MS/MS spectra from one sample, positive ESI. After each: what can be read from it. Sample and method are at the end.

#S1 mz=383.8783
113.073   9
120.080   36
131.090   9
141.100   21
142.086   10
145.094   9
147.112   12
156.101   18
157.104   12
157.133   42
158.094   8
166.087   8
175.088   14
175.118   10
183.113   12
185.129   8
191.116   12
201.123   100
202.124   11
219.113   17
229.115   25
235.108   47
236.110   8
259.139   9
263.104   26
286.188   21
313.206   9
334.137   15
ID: Small ions: 147.112 C6H15N2O2+, 142.086 C7H12NO2+, 120.080 C8H10N+. Retention time: 3.9 min.

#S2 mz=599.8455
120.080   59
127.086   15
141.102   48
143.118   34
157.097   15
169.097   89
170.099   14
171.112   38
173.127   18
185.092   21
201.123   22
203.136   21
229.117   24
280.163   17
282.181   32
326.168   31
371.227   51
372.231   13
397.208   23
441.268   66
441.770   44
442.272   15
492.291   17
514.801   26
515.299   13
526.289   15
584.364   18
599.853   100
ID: Small ions: 143.118 C7H15N2O+, 141.102 C7H13N2O+, 120.080 C8H10N+. Retention time: 3.9 min.

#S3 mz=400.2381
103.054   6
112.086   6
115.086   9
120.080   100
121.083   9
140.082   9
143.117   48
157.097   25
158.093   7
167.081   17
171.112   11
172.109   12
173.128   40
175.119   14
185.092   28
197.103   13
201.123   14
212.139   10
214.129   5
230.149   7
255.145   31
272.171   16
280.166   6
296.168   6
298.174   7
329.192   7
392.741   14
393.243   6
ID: Small ions: 143.117 C7H15N2O+, 120.080 C8H10N+, 115.086 C5H11N2O+, 112.086 C5H10N3+, 103.054 C8H7+. Retention time: 3.9 min.

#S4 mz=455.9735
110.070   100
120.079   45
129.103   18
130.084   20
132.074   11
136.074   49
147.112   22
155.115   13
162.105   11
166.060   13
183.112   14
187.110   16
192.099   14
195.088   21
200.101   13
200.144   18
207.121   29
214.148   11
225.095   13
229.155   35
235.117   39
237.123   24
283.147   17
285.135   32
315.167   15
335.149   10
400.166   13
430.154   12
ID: Small ions: 110.070 C5H8N3+. Retention time: 3.9 min.

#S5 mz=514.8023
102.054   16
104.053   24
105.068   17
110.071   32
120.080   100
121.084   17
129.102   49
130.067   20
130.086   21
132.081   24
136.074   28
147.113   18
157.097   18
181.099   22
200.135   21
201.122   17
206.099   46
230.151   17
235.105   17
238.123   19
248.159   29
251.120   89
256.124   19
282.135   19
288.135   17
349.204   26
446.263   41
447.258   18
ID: Small ions: 130.086 C6H12NO2+, 120.080 C8H10N+, 102.054 C4H8NO2+. Retention time: 3.9 min.

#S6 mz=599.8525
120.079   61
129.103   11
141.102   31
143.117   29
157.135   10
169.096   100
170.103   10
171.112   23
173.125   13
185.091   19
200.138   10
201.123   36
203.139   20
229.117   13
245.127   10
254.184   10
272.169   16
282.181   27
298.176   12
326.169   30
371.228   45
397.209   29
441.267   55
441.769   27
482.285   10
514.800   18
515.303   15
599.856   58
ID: Small ions: 141.102 C7H13N2O+, 120.079 C8H10N+. Retention time: 4.0 min.

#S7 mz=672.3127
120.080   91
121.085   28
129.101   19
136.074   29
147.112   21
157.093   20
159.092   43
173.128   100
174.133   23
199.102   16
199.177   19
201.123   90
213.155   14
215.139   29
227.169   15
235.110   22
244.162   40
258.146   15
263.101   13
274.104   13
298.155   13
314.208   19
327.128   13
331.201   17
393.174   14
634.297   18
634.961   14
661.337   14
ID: Small ions: 147.112 C6H15N2O2+, 120.080 C8H10N+. Retention time: 4.0 min.

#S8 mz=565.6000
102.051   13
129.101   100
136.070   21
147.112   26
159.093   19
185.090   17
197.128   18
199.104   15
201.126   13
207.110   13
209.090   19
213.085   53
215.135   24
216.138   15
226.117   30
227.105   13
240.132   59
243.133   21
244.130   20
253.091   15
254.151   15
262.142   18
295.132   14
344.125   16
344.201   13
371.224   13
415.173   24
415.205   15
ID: Small ions: 147.112 C6H15N2O2+. Retention time: 4.0 min.

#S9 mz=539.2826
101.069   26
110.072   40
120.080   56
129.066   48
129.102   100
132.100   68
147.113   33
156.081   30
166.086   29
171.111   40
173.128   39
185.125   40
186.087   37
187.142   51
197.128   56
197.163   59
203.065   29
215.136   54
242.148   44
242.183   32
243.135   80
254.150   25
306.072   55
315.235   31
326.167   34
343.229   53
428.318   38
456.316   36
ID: Small ions: 120.080 C8H10N+. Retention time: 4.0 min.

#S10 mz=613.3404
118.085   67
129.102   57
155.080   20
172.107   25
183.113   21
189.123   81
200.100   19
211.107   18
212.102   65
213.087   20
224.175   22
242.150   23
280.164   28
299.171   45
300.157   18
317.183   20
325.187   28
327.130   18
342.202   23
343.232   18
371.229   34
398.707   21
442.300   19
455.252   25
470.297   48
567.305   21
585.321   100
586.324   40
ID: Small ions: 172.107 C7H14N3O2+, 118.085 C5H12NO2+. Retention time: 4.0 min.

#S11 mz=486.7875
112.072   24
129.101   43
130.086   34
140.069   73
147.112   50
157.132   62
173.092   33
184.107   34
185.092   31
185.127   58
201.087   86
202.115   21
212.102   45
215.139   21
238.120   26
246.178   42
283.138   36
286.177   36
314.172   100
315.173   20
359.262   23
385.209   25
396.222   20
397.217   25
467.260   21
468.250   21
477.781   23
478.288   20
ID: Small ions: 147.112 C6H15N2O2+, 130.086 C6H12NO2+. Retention time: 4.0 min.

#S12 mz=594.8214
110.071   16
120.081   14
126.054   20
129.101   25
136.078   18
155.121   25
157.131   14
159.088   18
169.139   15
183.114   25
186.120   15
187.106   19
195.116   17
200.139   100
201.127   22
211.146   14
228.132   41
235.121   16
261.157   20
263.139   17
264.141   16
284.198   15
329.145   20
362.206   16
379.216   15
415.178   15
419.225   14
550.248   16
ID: Small ions: 120.081 C8H10N+, 110.071 C5H8N3+. Retention time: 4.1 min.

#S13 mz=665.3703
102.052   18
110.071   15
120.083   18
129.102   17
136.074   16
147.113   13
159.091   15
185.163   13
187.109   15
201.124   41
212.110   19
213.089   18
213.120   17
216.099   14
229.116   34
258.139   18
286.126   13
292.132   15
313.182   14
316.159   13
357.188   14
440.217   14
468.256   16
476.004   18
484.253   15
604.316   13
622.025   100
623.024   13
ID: Small ions: 159.091 C10H11N2+. Retention time: 4.1 min.

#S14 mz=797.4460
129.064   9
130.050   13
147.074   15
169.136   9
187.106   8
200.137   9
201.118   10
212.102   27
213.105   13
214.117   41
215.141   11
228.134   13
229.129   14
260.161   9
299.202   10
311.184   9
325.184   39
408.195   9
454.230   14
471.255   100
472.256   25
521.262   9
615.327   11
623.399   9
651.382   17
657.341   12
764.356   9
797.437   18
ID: Ion formula probably C35H61N10O11+. This scan alone may not settle the call. Retention time: 4.1 min.
Annotated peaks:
- 657.341 C29H49N6O11+
- 521.262 C14H37N10O11+
- 299.202 C9H27N6O5+
- 260.161 C12H18N7+
- 229.129 C9H17N4O3+
- 228.134 C10H18N3O3+
- 215.141 C13H17N3+•
- 214.117 C9H16N3O3+
- 212.102 C9H14N3O3+
- 187.106 C8H15N2O3+
- 130.050 C5H8NO3+

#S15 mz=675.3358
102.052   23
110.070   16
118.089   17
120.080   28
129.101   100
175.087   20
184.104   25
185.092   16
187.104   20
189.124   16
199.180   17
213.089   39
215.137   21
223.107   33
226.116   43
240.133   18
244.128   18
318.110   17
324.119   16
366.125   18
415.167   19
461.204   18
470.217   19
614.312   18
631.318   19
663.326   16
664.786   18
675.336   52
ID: Small ions: 120.080 C8H10N+, 110.070 C5H8N3+. Retention time: 4.1 min.

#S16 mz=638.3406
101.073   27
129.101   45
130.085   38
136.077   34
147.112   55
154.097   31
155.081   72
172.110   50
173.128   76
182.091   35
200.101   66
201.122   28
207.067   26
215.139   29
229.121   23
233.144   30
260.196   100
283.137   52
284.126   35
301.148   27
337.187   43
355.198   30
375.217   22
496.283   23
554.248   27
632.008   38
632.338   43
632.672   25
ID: Small ions: 172.110 C12H14N+, 147.112 C6H15N2O2+. Retention time: 4.2 min.

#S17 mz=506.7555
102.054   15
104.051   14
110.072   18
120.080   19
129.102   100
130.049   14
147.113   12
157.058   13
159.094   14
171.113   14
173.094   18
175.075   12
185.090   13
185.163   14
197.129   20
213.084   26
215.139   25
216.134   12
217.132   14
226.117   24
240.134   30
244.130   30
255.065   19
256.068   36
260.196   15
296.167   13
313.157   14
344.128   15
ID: Small ions: 130.049 C5H8NO3+, 120.080 C8H10N+, 102.054 C4H8NO2+. Retention time: 4.2 min.

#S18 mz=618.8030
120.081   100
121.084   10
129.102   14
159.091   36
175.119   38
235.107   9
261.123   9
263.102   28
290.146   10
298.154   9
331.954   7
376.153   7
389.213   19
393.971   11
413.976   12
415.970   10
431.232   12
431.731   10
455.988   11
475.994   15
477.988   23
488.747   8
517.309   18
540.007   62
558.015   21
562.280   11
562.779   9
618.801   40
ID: Small ions: 120.081 C8H10N+. Retention time: 4.2 min.

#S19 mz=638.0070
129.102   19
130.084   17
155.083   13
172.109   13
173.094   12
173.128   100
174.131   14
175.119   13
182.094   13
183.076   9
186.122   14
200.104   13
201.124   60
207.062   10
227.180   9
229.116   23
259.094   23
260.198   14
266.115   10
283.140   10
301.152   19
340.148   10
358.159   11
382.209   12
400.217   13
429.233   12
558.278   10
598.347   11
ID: No confident match or formula. Retention time: 4.2 min.

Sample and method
Organism: Mus musculus
MS platform: maXis
Preparation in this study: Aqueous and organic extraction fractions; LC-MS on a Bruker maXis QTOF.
Sample: extract: aqueous
Title: Mouse dataset
Keywords: Mouse
MassIVE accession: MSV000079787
